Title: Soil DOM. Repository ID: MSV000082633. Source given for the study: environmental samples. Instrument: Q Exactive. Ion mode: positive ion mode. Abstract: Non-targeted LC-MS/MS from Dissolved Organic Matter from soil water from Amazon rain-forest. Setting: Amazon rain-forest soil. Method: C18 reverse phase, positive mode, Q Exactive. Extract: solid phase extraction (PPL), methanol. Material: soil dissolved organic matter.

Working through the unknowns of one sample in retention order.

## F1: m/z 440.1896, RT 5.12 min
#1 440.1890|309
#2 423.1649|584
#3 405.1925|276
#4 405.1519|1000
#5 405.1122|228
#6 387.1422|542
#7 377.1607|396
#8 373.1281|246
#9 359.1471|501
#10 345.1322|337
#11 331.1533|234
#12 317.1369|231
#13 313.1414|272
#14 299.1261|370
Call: No annotation.

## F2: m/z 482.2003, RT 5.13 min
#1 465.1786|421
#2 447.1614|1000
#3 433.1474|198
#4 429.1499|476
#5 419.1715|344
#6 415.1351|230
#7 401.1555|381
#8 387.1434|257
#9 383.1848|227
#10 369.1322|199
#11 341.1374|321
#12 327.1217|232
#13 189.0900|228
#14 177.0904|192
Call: Unknown.

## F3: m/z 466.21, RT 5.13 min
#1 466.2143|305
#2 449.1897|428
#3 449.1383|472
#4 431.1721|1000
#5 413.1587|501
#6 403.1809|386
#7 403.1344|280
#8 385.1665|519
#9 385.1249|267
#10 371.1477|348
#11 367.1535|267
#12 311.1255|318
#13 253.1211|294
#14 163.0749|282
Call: Not annotated.

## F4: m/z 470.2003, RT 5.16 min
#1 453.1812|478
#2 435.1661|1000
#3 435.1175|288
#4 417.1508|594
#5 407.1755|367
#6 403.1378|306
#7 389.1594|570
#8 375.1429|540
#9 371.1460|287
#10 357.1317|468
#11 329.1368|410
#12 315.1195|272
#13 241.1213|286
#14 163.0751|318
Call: Not annotated.

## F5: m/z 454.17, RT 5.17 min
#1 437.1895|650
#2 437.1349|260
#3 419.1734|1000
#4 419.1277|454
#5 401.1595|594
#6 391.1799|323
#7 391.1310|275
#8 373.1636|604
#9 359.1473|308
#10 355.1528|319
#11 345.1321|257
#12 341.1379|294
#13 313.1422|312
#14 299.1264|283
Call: Unassigned.

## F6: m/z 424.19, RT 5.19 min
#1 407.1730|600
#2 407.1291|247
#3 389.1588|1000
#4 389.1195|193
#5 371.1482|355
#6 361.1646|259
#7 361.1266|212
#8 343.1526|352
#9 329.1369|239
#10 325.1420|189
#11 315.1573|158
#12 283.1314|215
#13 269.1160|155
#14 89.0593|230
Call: Likely metal adduct ion. Estimated probability 0.72.

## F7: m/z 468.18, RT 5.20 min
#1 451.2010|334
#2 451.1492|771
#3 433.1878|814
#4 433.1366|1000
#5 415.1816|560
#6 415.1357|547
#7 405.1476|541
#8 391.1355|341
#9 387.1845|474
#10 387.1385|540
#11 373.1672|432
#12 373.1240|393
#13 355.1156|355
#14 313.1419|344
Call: Likely metal adduct ion. Estimated probability 0.54.

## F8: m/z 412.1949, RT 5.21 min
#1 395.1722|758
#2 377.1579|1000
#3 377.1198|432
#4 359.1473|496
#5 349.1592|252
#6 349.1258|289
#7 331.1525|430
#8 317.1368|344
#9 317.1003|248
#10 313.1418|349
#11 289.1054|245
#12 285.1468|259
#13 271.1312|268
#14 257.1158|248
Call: Not annotated.

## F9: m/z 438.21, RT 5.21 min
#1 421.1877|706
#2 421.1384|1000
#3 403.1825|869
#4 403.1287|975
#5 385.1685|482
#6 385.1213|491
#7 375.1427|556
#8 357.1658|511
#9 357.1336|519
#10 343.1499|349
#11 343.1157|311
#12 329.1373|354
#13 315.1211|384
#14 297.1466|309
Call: Unknown.

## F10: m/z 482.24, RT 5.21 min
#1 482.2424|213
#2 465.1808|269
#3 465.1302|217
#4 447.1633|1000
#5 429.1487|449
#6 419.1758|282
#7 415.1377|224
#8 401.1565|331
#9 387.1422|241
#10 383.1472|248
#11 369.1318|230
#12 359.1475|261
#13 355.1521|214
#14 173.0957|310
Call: No confident match or formula.

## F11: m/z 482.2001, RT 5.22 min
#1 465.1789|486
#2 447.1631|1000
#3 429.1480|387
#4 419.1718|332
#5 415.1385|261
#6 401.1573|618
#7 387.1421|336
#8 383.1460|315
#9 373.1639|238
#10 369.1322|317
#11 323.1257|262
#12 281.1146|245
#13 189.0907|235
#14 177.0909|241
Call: Not annotated.

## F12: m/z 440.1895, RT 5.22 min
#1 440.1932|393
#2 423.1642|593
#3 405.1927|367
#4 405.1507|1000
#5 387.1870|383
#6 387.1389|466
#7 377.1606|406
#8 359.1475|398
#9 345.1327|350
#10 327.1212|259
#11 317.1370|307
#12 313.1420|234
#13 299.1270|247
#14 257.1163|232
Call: Unknown.

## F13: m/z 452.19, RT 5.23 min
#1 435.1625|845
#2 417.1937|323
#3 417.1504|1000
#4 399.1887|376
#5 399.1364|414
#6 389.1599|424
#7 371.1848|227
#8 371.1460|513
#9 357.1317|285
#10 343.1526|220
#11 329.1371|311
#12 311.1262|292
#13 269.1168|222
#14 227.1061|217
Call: No confident match or formula.

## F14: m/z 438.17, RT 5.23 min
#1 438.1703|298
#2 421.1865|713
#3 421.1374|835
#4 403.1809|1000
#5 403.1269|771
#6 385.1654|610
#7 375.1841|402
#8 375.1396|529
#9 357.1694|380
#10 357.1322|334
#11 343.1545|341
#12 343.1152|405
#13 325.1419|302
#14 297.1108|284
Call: No confident match or formula.

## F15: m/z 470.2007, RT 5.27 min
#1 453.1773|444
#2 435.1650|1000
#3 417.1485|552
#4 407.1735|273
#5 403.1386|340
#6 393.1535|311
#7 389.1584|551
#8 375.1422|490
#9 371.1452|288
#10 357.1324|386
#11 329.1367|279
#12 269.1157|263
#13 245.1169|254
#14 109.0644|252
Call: By mass alone: 109.0644 C7H9O+.

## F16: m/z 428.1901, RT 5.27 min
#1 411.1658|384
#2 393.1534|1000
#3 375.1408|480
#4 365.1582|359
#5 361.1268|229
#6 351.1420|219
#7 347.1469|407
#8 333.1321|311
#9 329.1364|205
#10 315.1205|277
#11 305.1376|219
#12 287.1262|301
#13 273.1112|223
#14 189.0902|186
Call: No confident match or formula.

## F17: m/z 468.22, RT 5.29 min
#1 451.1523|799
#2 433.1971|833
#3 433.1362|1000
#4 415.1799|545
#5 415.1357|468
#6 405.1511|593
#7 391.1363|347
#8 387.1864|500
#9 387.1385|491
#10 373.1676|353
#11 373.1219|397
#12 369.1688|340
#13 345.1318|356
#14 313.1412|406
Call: No annotation.

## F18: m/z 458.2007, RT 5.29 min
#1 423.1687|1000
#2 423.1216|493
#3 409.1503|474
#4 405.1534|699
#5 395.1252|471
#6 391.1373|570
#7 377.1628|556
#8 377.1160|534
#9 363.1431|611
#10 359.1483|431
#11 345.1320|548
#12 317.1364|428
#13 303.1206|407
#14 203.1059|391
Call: Likely metal adduct ion. Estimated probability 0.64.

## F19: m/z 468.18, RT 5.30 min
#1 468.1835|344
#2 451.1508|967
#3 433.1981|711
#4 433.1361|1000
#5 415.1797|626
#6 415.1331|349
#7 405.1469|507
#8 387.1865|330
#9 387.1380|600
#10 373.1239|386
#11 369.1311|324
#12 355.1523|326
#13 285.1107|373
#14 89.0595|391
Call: Likely metal adduct ion. Estimated probability 0.52.

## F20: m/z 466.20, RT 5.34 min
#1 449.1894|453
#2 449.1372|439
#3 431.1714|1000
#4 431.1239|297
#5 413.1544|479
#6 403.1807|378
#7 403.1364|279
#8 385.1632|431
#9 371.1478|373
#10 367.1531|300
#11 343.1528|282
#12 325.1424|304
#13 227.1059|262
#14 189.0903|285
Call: Not annotated.

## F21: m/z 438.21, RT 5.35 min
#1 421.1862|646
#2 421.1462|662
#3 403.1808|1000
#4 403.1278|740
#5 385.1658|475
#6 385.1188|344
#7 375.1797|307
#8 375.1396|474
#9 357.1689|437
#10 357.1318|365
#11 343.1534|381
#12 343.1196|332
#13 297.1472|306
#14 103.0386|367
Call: By mass alone: 103.0386 C4H7O3+.

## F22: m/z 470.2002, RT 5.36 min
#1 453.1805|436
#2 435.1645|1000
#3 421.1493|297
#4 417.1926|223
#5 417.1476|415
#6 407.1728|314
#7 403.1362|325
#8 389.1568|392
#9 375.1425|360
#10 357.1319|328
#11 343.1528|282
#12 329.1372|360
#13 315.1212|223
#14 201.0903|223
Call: No confident match or formula.

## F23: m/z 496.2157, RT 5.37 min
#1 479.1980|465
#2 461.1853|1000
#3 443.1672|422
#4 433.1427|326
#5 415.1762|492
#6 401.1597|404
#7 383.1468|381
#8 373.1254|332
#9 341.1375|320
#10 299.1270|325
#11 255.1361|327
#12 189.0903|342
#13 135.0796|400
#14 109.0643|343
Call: By mass alone: 135.0796 C9H11O+, 109.0643 C7H9O+.

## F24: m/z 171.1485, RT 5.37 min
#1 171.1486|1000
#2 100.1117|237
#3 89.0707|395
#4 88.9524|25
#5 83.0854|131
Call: By mass alone: 100.1117 C6H14N+, 89.0707 C3H9N2O+, 83.0854 C6H11+.

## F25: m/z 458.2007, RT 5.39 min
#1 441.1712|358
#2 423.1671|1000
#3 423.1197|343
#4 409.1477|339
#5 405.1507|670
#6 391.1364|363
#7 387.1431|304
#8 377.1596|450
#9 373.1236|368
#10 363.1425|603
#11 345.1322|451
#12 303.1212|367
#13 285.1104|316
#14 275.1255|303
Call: Not annotated.

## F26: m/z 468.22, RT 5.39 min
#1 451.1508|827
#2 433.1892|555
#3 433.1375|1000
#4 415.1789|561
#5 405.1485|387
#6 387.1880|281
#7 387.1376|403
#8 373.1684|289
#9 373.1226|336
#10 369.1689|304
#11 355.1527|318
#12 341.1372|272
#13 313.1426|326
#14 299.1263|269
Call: No annotation.

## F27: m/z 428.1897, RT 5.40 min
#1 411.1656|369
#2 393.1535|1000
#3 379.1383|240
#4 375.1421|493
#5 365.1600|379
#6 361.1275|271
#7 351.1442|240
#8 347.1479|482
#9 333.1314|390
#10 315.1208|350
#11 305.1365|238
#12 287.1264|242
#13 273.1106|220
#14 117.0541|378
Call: By mass alone: 117.0541 C5H9O3+.

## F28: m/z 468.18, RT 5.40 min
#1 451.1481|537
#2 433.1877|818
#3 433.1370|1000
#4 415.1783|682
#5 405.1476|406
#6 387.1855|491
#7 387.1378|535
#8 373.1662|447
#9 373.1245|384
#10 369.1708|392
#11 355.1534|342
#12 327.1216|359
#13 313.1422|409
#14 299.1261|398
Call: Likely metal adduct ion. Estimated probability 0.51.

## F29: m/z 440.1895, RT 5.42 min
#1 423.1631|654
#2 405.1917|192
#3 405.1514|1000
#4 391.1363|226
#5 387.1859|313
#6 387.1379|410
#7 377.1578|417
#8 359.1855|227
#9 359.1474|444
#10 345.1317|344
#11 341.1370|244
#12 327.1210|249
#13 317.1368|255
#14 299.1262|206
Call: Not annotated.
